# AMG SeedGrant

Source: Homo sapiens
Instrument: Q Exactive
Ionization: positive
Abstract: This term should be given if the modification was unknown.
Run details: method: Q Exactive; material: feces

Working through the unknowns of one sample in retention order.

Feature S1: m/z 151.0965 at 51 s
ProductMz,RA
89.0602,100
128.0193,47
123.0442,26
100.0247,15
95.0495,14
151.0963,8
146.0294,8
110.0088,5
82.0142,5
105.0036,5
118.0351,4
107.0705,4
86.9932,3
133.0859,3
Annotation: Fragments with one fitting formula: 89.0602 C4H9O2+.

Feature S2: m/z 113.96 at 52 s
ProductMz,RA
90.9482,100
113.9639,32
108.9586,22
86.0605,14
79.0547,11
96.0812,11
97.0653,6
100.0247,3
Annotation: Unknown.

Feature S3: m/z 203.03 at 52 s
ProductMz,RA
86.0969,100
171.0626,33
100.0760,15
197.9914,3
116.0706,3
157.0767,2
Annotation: No confident match or formula.

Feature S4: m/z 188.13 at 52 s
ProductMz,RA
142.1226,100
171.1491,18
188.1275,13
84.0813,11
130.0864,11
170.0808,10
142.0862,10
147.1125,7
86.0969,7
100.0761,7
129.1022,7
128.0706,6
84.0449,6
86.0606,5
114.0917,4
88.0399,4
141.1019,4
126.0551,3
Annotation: Fragments with one fitting formula: 130.0864 C6H12NO2+, 128.0706 C6H10NO2+, 100.0761 C5H10NO+, 86.0969 C5H12N+, 86.0606 C4H8NO+, 84.0813 C5H10N+, 84.0449 C4H6NO+.

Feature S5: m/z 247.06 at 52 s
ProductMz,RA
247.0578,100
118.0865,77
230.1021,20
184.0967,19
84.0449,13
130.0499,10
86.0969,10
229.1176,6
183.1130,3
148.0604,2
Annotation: Fragments with one fitting formula: 130.0499 C5H8NO3+, 118.0865 C5H12NO2+, 86.0969 C5H12N+, 84.0449 C4H6NO+.

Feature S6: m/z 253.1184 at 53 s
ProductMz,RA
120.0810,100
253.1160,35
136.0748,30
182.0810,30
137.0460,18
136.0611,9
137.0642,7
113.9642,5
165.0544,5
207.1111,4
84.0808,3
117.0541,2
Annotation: Fragments with one fitting formula: 120.0810 C8H10N+.

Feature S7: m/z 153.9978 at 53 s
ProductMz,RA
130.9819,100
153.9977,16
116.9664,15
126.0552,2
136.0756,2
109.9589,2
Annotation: Reads as inorganic or metal-containing ion. Estimated probability 0.80.

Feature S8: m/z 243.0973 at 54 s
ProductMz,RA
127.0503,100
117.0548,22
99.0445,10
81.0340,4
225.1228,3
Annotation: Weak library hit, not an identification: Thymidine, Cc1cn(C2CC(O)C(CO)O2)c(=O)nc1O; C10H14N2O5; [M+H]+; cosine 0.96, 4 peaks. Fragments with one fitting formula: 127.0503 C5H7N2O2+, 117.0548 C5H9O3+, 99.0445 C5H7O2+.

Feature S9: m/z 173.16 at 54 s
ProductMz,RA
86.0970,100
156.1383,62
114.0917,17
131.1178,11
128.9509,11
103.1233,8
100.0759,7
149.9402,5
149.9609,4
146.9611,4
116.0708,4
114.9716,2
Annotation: Not annotated.

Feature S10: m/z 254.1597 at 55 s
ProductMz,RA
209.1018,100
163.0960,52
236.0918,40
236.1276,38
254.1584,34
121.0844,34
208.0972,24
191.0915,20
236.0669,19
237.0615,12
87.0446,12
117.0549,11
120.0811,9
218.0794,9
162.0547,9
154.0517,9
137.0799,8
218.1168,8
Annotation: Fragments with one fitting formula: 120.0811 C8H10N+.

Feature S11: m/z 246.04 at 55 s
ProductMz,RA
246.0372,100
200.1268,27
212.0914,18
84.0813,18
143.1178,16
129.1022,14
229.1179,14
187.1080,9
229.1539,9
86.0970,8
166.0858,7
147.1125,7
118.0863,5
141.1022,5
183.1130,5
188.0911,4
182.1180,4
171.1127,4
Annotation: Unassigned.

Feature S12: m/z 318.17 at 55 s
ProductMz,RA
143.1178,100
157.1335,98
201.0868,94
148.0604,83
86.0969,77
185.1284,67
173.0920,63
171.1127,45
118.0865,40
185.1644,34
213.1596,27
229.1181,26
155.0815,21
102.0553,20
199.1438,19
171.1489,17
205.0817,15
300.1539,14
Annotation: Fragments with one fitting formula: 118.0865 C5H12NO2+, 102.0553 C4H8NO2+, 86.0969 C5H12N+.

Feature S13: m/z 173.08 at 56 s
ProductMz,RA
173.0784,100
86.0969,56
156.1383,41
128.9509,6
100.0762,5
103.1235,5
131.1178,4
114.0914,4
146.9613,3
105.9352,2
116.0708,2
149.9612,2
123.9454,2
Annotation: Reads as inorganic or metal-containing ion. A better scan would help confirm this. Estimated probability 0.78.

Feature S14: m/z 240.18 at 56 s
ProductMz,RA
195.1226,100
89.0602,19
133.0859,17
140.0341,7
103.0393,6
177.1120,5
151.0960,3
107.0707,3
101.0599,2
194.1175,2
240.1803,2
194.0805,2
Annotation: Not annotated.

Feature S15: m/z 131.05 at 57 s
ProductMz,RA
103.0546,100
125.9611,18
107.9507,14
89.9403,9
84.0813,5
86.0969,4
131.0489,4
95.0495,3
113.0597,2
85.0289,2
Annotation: Fragments with one fitting formula: 103.0546 C8H7+.

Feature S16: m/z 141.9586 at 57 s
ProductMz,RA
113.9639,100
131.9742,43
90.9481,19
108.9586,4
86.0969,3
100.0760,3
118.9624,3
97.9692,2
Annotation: Reads as inorganic or metal-containing ion. Estimated probability 0.80.

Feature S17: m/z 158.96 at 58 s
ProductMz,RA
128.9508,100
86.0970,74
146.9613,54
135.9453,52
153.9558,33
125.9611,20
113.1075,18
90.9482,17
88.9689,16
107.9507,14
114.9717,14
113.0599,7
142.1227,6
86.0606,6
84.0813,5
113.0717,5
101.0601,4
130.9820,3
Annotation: Reads as inorganic or metal-containing ion. Estimated probability 0.80.

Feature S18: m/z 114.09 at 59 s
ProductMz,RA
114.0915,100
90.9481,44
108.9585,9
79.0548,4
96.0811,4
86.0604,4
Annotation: Fragments with one fitting formula: 96.0811 C6H10N+, 86.0604 C4H8NO+.

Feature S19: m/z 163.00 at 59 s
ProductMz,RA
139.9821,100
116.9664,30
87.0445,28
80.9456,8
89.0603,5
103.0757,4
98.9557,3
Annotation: Reads as inorganic or metal-containing ion. Estimated probability 0.80.

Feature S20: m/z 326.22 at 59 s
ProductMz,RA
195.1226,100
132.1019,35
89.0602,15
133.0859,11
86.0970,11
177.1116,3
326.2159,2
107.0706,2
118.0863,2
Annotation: Fragments with one fitting formula: 89.0602 C4H9O2+, 86.0970 C5H12N+.

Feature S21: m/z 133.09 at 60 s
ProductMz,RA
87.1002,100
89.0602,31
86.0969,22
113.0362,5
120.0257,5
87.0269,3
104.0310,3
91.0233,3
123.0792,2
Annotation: Unassigned.

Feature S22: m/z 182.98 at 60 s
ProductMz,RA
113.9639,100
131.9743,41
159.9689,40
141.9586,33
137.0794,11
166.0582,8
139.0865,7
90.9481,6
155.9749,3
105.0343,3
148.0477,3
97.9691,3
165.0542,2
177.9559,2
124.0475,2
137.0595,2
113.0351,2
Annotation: Reads as inorganic or metal-containing ion. Estimated probability 0.80.

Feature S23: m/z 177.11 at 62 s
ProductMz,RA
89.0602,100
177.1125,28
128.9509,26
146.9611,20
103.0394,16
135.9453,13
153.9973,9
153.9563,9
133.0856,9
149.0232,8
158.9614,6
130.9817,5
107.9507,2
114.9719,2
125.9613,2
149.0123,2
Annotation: Possibly a dimer of the ion at 89.0602. Fragments with one fitting formula: 103.0394 C4H7O3+.

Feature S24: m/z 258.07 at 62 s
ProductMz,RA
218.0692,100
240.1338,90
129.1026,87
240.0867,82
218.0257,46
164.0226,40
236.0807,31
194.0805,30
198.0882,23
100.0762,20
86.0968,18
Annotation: No confident match or formula.

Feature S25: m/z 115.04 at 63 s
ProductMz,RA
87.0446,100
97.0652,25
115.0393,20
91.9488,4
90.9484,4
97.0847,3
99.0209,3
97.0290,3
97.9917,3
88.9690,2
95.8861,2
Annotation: Fragments with one fitting formula: 87.0446 C4H7O2+.
